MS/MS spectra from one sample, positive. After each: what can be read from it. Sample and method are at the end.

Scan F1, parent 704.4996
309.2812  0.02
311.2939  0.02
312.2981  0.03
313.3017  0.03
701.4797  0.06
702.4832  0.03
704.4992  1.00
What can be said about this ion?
Tentative composition C36H72NaO11+. What was isolated is the M+1 isotope of that ion. Retention 481 s.

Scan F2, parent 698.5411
133.0871  0.04
171.1385  0.73 C10H19O2+
172.1418  0.08
177.1108  0.02
199.1698  0.24 C12H23O2+
200.1732  0.04
227.2012  1.00 C14H27O2+
228.2047  0.15
229.2067  0.02
265.2531  0.02
309.2790  0.15 C20H37O2+
310.2839  0.03
311.2944  0.50 C20H39O2+
312.2984  0.11
696.5236  0.06
Annotation?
Tentative composition C36H76NO11+. (p = 0.65). Retention 483 s.

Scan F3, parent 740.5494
102.0686  0.06
111.1213  0.06
121.1030  0.06
133.0858  0.13 C6H13O3+
137.1328  0.08 C10H17+
147.1174  0.09 C11H15+
171.1382  0.65 C10H19O2+
172.1413  0.16
177.1137  0.07
189.1179  0.06
199.0942  0.07
213.1183  0.06
227.1278  0.20 C12H19O4+
227.2007  1.00 C14H27O2+
228.2062  0.09
265.2177  0.09 C17H29O2+
271.1535  0.06 C14H23O5+
309.2780  0.91 C20H37O2+
310.2808  0.20
311.2972  0.24
325.2740  0.18 C20H37O3+
326.2789  0.07
379.3195  0.07 C24H43O3+
437.2398  0.07
443.2693  0.07
471.2542  0.07
483.3615  0.10
495.3597  0.06
525.2914  0.06
551.3072  0.06
701.4277  0.09
716.1182  0.11
716.4587  0.09
716.7939  0.08
738.5303  0.07
740.5583  0.13 C38H78NO12+ precursor
Annotation?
Tentative composition C38H78NO12+. (p = 0.58). Retention 483 s.
Possible structures for C38H74O12 [M+NH4]+ (probability): CCCCCCCCC=CCCCCCCCC(=O)OCCOCCOCCOCCOCCOCCOCCOCCOCCOCCO (in silico), p=0.06; CCCCCCCCCCCC(=O)OCCOCCOCCOCCOCCOCCOCCOCCOCCOC(=O)CCCCCCC, p=0.04; other, p=0.90

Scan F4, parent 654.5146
111.0805  0.04 C7H11O+
125.0958  0.04 C8H13O+
133.0881  0.05
171.1015  0.04 C9H15O3+
171.1394  0.18
175.1002  0.09
176.1006  0.04
189.1181  0.05
197.0817  0.04 C10H13O4+
199.1692  0.32 C12H23O2+
211.0939  0.05
213.1129  0.23 C11H17O4+
227.1300  0.18 C15H17NO+•
227.2022  0.18
228.1349  0.04
245.1410  0.04
311.2954  1.00 C20H39O2+
312.2987  0.17
313.3018  0.05
339.3283  0.05
383.2059  0.10
395.2030  0.06
402.2206  0.07
411.3549  0.05
427.3556  0.05
463.3398  0.06
467.3505  0.05
469.3492  0.09
477.3522  0.07
483.3624  0.10
484.3661  0.04
491.3339  0.06
639.4492  0.05
651.3596  0.04
651.4442  0.42
652.4454  0.43
Which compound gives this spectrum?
Tentatively CCCCCCCCCCCCCCCCCC(=O)OCCOCCOCCOCCOCCOCCOCCOCCO or a related isomer (C34H68O10, [M+NH4]+). Likely class: Fatty Acyls. (p = 0.50). Retention 484 s.
Possible structures for C34H68O10 [M+NH4]+ (probability): CCCCCCCCCCCCCCCCCC(=O)OCCOCCOCCOCCOCCOCCOCCOCCO, p=0.50; CC(C)CCCCCCCCCCCCCCC(=O)OCCOCCOCCOCCOCCOCCOCCOCCO, p=0.06; other, p=0.44

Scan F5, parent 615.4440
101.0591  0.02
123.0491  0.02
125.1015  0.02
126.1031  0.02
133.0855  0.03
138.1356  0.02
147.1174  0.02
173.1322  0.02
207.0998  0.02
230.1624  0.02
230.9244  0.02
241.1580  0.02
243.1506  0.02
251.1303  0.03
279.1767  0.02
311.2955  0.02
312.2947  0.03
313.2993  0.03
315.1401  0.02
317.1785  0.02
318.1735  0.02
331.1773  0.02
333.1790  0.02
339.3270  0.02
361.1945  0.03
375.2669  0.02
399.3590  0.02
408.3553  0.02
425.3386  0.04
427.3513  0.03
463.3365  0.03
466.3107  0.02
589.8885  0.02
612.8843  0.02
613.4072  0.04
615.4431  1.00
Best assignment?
The ion is C32H64NaO9+. Another ion of the same compound would help confirm this. Retention 485 s.

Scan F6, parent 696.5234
97.1007  0.15 C7H13+
111.1194  0.12
123.0822  0.08
124.9971  0.06
133.0864  0.09 C6H13O3+
145.0818  0.06
156.0136  0.09 C2H6NO7+
171.1388  0.15 C10H19O2+
177.1141  0.08
203.1808  0.09 C15H23+
211.0951  0.09
227.1273  0.22 C12H19O4+
227.1992  0.40 C14H27O2+
265.1593  0.07 C19H21O+
269.1008  0.07 C13H17O6+
309.2344  0.07
309.2796  1.00 C20H37O2+
310.2833  0.30
311.2897  0.14
312.2951  0.08
313.2726  0.07 C19H37O3+
325.2752  0.15 C20H37O3+
326.2787  0.08
329.2431  0.09
333.1471  0.12
335.2896  0.07
336.2918  0.08 C21H38NO2+
384.1972  0.08
393.2105  0.07
437.2102  0.14
477.7979  0.07
505.3513  0.14
507.3918  0.09 C27H55O8+
692.4245  0.08
693.4501  0.36
694.4550  0.35
Annotation?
Tentatively CCCCCCCCCCCC(=O)OCCOCCOCCOCCOCCOCCOCCOCCOC(=O)CCCCCCC or a related isomer (C36H70O11, [M+NH4]+). Likely class: Fatty Acyls. A better scan would help confirm this. (p = 0.55). Retention 486 s.
Possible structures for C36H70O11 [M+NH4]+ (probability): CCCCCCCCCCCC(=O)OCCOCCOCCOCCOCCOCCOCCOCCOC(=O)CCCCCCC, p=0.55; CCCCCCCCCCCC(=O)OCCOCCOCCOCCOCCOCCOCCOCCOC(=O)C(CC)CCCC, p=0.12; other, p=0.33

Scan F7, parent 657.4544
109.1020  0.01 C8H13+
123.0792  0.01
125.0956  0.01 C8H13O+
133.0898  0.01
157.0825  0.01
171.1370  0.03 C10H19O2+
172.1427  0.02
173.1419  0.01
213.1125  0.01 C11H17O4+
227.1279  0.01 C12H19O4+
227.1996  0.02 C14H27O2+
228.2042  0.02
229.2047  0.01
309.2795  0.04 C20H37O2+
310.2875  0.01
311.2906  0.01
312.2990  0.01
313.2727  0.01 C19H37O3+
317.1721  0.01
383.2078  0.01 C20H31O7+
457.2791  0.01 C24H41O8+
639.4378  0.01
654.4370  0.01
655.4476  0.01
657.4546  1.00
Annotation?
Tentative composition C36H65O10+. Retention 487 s.

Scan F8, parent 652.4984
171.1377  0.65 C10H19O2+
172.1411  0.08
199.1694  0.04
227.2010  1.00 C14H27O2+
228.2034  0.14
309.2790  0.11 C20H37O2+
310.2806  0.03
649.4319  0.02
650.4298  0.03
What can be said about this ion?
Tentatively CCCCCCCCCCCC(=O)OCCOCCOCCOCCOCCOCCOCCOC(=O)CCCCCCC or a related isomer (C34H66O10, [M+NH4]+). Likely class: Fatty Acyls. (p = 0.51). Retention 487 s.
Possible structures for C34H66O10 [M+NH4]+ (probability): CCCCCCCCCCCC(=O)OCCOCCOCCOCCOCCOCCOCCOC(=O)CCCCCCC, p=0.51; CCCCCCCCCCCC(=O)OCCOCCOCCOCCOCCOCCOCCOC(=O)C(CC)CCCC, p=0.21; other, p=0.28

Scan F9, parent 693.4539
89.0580  0.01
111.1172  0.01 C8H15+
126.1003  0.01
171.1050  0.01
171.1411  0.01
181.0886  0.01
189.1136  0.03
190.1216  0.01
193.0816  0.02
211.0941  0.08 C9H16NaO4+
212.0982  0.02
227.1279  0.06 C12H19O4+
227.2009  0.01 C14H27O2+
228.1301  0.01
241.1485  0.01
249.1121  0.02 C14H17O4+
265.2552  0.01
309.2784  0.07
310.2804  0.04
311.2947  0.05 C20H39O2+
325.2789  0.02
416.2299  0.02
437.2134  0.12 C21H34NaO8+
438.2109  0.03
439.2168  0.01
483.3650  0.05 C26H52NaO6+
484.3717  0.02
503.3323  0.01 C28H48NaO6+
505.3476  0.19 C28H50NaO6+
506.3532  0.07
507.3559  0.02
518.5842  0.01
645.4849  0.01
690.4598  0.03
691.4630  0.07
693.4527  1.00 C37H66NaO10+ precursor
Identity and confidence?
Tentative composition C37H66NaO10+. Retention 489 s.

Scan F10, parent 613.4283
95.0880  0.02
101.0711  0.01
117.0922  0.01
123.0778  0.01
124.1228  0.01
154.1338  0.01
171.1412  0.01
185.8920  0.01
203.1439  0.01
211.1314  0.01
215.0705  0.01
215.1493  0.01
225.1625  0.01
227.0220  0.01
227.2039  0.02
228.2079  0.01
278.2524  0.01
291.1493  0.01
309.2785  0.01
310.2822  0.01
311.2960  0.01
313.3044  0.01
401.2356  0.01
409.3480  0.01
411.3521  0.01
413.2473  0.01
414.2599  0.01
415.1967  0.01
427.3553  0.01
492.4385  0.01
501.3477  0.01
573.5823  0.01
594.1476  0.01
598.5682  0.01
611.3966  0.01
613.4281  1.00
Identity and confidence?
The ion is C32H62NaO9+. Another ion of the same compound would help confirm this. Retention 490 s.

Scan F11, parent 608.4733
93.0695  0.04 C7H9+
108.0942  0.04
113.1290  0.04
121.0996  0.05
135.1143  0.04
141.0886  0.07
153.0923  0.04
155.0723  0.04
169.1230  0.04 C10H17O2+
171.1381  0.84 C10H19O2+
172.1431  0.07
177.0876  0.04
181.0877  0.04
183.1786  0.04
185.1244  0.04
197.1376  0.04
201.1930  0.05
223.1038  0.06
227.1653  0.07 C13H23O3+
227.2016  1.00 C14H27O2+
228.2051  0.17
229.2032  0.09
243.1288  0.05
278.2192  0.04
279.1678  0.04
309.2847  0.04
310.2831  0.06
311.2961  0.07 C20H39O2+
319.0764  0.05
372.2600  0.04
442.2466  0.04
509.3090  0.04
573.4916  0.04
574.3694  0.05
605.3965  0.13
606.4252  0.06
Identity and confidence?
Tentatively CCCCCCCCCCCC(=O)OCCOCCOCCOCCOCCOCCOC(=O)CCCCCCC or a related isomer (C32H62O9, [M+NH4]+). A better scan would help confirm this. (p = 0.70). Retention 491 s.
Possible structures for C32H62O9 [M+NH4]+ (probability): CCCCCCCCCCCC(=O)OCCOCCOCCOCCOCCOCCOC(=O)CCCCCCC, p=0.70; CCCCCCCCCCCC(=O)OCCOCCOCCOCCOCCOCCOC(=O)C(CC)CCCC, p=0.04; other, p=0.26

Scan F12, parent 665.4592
81.0686  0.04
97.1016  0.02 C7H13+
107.0876  0.03
125.0985  0.03
181.0878  0.02
183.1014  0.05 C10H15O3+
184.0741  0.02
189.1118  0.03 C9H17O4+
197.0783  0.02 C8H14NaO4+
211.0938  0.09 C9H16NaO4+
227.1277  0.05 C12H19O4+
249.1126  0.03 C14H17O4+
277.1375  0.02
281.2453  0.02 C16H34NaO2+
283.2629  0.09 C18H35O2+
284.2697  0.02
309.2804  0.08 C20H37O2+
310.2822  0.04
371.2445  0.02 C20H35O6+
409.2195  0.14 C20H34NaO7+
410.2248  0.03
439.2050  0.02
455.3718  0.04
477.3563  0.10
478.3545  0.03
483.3644  0.02 C26H52NaO6+
495.2655  0.05
505.3518  0.08 C28H50NaO6+
506.3535  0.02
551.3286  0.04
563.3736  0.02
607.3884  0.02
627.4714  0.02
662.4217  0.02
663.4738  0.20
665.4584  1.00 C36H66NaO9+ precursor
Annotation?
The ion is C36H66NaO9+. (p = 0.92). Retention 493 s.

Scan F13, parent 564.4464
91.0594  0.07
95.0803  0.07
101.0792  0.06
113.0973  0.06
138.1357  0.06
147.0681  0.06
155.1812  0.07
166.0604  0.07
166.1323  0.06
171.1378  0.87 C10H19O2+
172.1458  0.13
176.1218  0.06
179.0724  0.06
199.1677  0.10
220.7471  0.07
227.1516  0.06
227.2000  1.00 C14H27O2+
228.2064  0.15
229.2056  0.06
249.1149  0.07
263.1662  0.10
273.1491  0.06 C17H21O3+
277.1432  0.07 C16H21O4+
282.2817  0.22
283.2824  0.08
299.3032  0.08
305.1587  0.06 C14H25O7+
309.2817  0.06
309.3272  0.10
310.3128  0.25
311.3156  0.15
325.9430  0.06
340.2881  0.07
505.3513  0.06
561.3256  0.14
561.4052  0.07
Annotation?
Tentatively CCCCCCCCCCCC(=O)OCCOCCOCCOCCOCCOC(=O)CCCCCCC or a related isomer (C30H58O8, [M+NH4]+). A better scan would help confirm this. (p = 0.66). Retention 494 s.
Possible structures for C30H58O8 [M+NH4]+ (probability): CCCCCCCCCCCC(=O)OCCOCCOCCOCCOCCOC(=O)CCCCCCC, p=0.66; CCCCCCCCCCCC(=O)OCCOCCOCCOCCOCCOC(=O)C(CC)CCCC, p=0.06; other, p=0.28

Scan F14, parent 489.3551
95.0531  0.03
109.1071  0.03
119.0880  0.03
123.1177  0.03
155.1245  0.03
176.1194  0.03
184.8889  0.03
191.1170  0.03
221.1112  0.03
231.0980  0.02
233.1154  1.00 C12H18NaO3+
234.0957  0.06
234.1190  0.16
235.1305  0.13 C12H20NaO3+
251.1249  0.05 C12H20NaO4+
288.9233  0.03
351.1927  0.03
419.4361  0.03
421.3429  0.03
487.3262  0.03
489.3527  0.16 C28H50NaO5+ precursor
Annotation?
Likely formula C28H50O5 ([M+Na]+, ion C28H50NaO5+). A better scan would help confirm this. (p = 0.83). Retention 495 s.

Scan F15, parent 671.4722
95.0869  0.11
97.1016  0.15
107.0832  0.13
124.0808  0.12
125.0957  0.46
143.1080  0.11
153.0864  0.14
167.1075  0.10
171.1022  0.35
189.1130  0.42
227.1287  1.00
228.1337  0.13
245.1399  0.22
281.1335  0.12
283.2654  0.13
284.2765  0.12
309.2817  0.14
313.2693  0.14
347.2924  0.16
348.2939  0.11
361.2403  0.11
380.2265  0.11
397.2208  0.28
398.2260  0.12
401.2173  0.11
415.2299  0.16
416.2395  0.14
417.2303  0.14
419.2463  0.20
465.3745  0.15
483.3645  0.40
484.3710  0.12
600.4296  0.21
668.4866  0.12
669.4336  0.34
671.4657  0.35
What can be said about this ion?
Tentative composition C37H67O10+. A better scan would help confirm this. Retention 496 s.

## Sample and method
Species: Homo sapiens
Acquired on: maXis
Extract: methanol 100%
Time: clinic visit
Material: face skin swab
Side: Right
Method: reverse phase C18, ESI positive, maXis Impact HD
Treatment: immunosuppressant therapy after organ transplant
Clinical group: transplant recipients, chronic illness
Data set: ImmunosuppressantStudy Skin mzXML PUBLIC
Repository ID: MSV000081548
